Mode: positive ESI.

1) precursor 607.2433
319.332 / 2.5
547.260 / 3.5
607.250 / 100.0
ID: Best ion formula, uncertain: C32H40NaO10+. A better scan would help confirm this. tR 1149 s.

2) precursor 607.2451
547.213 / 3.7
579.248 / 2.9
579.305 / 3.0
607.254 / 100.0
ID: Best ion formula, uncertain: C32H40NaO10+. A better scan would help confirm this. tR 1148 s.

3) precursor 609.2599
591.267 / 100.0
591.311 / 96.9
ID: Best ion formula, uncertain: C32H42NaO10+. A better scan would help confirm this. tR 1236 s.

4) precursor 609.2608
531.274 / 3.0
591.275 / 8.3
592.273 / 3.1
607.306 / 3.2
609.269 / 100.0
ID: Best ion formula, uncertain: C32H42NaO10+. A better scan would help confirm this. tR 1204 s.

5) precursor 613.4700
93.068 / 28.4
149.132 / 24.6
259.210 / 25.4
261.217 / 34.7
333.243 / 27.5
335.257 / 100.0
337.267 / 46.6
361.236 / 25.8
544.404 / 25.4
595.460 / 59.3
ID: Best ion formula, uncertain: C35H65O8+. A better scan would help confirm this. tR 1409 s.
Ranked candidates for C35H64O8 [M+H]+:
0.28 Annomuricin B, CCCCCCCCCCCCC(O)C1CCC(C(O)CCCC(O)C(O)CCCCCC(O)CC2=CC(C)OC2=O)O1
0.72 not listed
Fragment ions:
595.460 C35H63O7+ loss of H2O
335.257 C21H35O3+
333.243 C21H33O3+
149.132 C11H17+
93.068 C7H9+

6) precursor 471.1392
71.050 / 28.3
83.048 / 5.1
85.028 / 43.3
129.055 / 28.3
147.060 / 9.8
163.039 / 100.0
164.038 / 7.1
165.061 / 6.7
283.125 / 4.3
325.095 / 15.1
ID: Likely metal adduct ion. tR 339 s.

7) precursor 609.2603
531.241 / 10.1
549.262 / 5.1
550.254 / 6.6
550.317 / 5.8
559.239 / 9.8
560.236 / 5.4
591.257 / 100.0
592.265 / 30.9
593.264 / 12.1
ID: Best ion formula, uncertain: C32H42NaO10+. A better scan would help confirm this. tR 1239 s.
Fragment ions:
591.257 C32H40NaO9+ loss of H2O

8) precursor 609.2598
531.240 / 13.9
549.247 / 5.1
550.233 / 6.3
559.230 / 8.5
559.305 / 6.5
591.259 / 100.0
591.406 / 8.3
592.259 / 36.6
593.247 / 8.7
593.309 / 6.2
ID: Best ion formula, uncertain: C32H42NaO10+. A better scan would help confirm this. tR 1238 s.
Fragment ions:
591.259 C32H40NaO9+ loss of H2O

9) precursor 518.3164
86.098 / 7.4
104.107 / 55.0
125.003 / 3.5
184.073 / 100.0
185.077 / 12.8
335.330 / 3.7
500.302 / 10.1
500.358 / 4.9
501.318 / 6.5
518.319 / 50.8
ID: Ion C26H49NO7P+, likely [M+H]+ of C26H48NO7P; structure open. tR 861 s.
Fragment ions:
518.319 C26H49NO7P+ (precursor)
184.073 C5H15NO4P+
104.107 C5H14NO+
86.098 C5H12N+

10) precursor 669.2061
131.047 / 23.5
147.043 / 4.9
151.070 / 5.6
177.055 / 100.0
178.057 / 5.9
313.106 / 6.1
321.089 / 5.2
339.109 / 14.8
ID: Best ion formula, uncertain: C30H37O17+. tR 547 s.
Fragment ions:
339.109 C16H19O8+
321.089 C23H13O2+
313.106 C18H17O5+
177.055 C10H9O3+
147.043 C9H7O2+

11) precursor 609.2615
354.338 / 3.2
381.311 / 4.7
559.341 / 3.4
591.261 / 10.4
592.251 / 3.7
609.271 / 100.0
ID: Best ion formula, uncertain: C32H42NaO10+. A better scan would help confirm this. tR 1236 s.

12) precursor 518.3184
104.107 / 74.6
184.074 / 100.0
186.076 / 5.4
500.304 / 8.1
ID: Ion C26H49NO7P+, likely [M+H]+ of C26H48NO7P; structure open. Class: Glycerophospholipids. A better scan would help confirm this. tR 859 s.
Fragment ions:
104.107 C5H14NO+

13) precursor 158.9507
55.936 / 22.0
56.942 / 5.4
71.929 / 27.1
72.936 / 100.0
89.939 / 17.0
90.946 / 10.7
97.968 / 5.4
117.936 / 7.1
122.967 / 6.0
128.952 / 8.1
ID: Likely inorganic or metal-containing ion. tR 1682 s.

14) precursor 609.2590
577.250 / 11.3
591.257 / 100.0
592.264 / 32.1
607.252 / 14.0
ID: Best ion formula, uncertain: C32H42NaO10+. A better scan would help confirm this. tR 1237 s.
Fragment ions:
591.257 C32H40NaO9+ loss of H2O

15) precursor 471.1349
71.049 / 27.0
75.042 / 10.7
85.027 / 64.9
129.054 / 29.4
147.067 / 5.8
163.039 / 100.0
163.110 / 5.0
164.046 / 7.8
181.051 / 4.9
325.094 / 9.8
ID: Likely metal adduct ion. tR 294 s.

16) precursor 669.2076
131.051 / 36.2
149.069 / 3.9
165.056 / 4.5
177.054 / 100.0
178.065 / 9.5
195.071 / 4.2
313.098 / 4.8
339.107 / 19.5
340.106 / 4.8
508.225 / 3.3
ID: Best ion formula, uncertain: C30H37O17+. tR 548 s.
Fragment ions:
339.107 C16H19O8+
313.098 C25H13+
177.054 C10H9O3+
131.051 C9H7O+

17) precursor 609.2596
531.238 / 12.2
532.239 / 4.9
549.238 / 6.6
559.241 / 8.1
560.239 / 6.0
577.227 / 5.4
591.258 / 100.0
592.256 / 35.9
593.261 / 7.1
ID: Best ion formula, uncertain: C32H42NaO10+. A better scan would help confirm this. tR 1240 s.
Fragment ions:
591.258 C32H40NaO9+ loss of H2O

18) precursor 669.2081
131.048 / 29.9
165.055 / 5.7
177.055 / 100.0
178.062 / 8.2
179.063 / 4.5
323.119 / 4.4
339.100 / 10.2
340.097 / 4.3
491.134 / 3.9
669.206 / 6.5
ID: Best ion formula, uncertain: C30H37O17+. tR 547 s.
Fragment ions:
669.206 C30H37O17+ (precursor)
339.100 C23H15O3+
177.055 C10H9O3+
165.055 C9H9O3+
131.048 C9H7O+

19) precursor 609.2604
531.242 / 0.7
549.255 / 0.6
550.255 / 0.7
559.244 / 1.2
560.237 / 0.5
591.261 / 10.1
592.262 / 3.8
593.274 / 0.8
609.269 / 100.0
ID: Best ion formula, uncertain: C32H42NaO10+. A better scan would help confirm this. tR 1241 s.
Fragment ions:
609.269 C32H42NaO10+ (precursor)
591.261 C32H40NaO9+ loss of H2O
559.244 C28H40NaO10+ loss of C4H2
531.242 C32H35O7+ loss of H7NaO3

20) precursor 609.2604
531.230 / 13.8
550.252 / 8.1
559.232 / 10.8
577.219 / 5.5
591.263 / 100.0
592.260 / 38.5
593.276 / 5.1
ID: Best ion formula, uncertain: C32H42NaO10+. A better scan would help confirm this. tR 1242 s.
Fragment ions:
591.263 C32H40NaO9+ loss of H2O
531.230 C30H36NaO7+ loss of C2H6O3

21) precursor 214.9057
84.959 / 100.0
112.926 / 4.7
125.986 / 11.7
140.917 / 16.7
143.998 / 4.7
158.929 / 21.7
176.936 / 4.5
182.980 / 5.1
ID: Likely inorganic or metal-containing ion. tR 40 s.

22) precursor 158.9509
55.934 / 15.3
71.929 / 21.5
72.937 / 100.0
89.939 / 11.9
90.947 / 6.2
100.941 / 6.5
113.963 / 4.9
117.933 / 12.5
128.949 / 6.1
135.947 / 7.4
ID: Likely inorganic or metal-containing ion. tR 1671 s.

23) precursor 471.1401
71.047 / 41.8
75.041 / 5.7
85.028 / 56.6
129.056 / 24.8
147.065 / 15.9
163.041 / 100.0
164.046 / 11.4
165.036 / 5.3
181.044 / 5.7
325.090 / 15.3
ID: Likely metal adduct ion. tR 340 s.

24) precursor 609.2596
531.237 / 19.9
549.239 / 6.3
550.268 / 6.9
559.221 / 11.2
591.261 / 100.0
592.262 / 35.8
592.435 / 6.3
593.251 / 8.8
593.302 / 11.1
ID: Best ion formula, uncertain: C32H42NaO10+. A better scan would help confirm this. tR 1239 s.
Fragment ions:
591.261 C32H40NaO9+ loss of H2O
549.239 C30H38NaO8+ loss of C2H4O2

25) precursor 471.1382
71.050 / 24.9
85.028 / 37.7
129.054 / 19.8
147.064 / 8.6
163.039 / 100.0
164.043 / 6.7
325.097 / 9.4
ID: Likely metal adduct ion. tR 353 s.

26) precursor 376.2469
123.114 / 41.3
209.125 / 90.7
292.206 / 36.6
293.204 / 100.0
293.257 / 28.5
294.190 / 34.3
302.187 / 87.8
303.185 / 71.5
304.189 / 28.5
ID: Best ion formula, uncertain: C22H34NO4+. A better scan would help confirm this. tR 768 s.

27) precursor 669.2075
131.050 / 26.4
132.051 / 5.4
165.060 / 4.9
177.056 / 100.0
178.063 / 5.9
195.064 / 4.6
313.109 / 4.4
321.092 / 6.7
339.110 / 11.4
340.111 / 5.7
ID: Best ion formula, uncertain: C30H37O17+. tR 550 s.
Fragment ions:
339.110 C16H19O8+
321.092 C23H13O2+
195.064 C10H11O4+
177.056 C10H9O3+
131.050 C9H7O+

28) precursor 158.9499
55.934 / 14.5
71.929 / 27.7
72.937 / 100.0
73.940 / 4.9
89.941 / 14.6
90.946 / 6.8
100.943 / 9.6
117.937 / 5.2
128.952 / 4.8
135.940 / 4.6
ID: Likely inorganic or metal-containing ion. tR 1665 s.

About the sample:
Source: Eremophila oldfieldii
Mass spectrometer: micrOTOF-Q II
Preparation in this study: Leaf material extracted (weight normalised), 50% acetonitrile extract, LC-MS/MS on micrOTOF-Q II, used for feature-based molecular networking.
Sample metadata: material: leaf extract; phylogenetic clade: h; setting: eremean
Study: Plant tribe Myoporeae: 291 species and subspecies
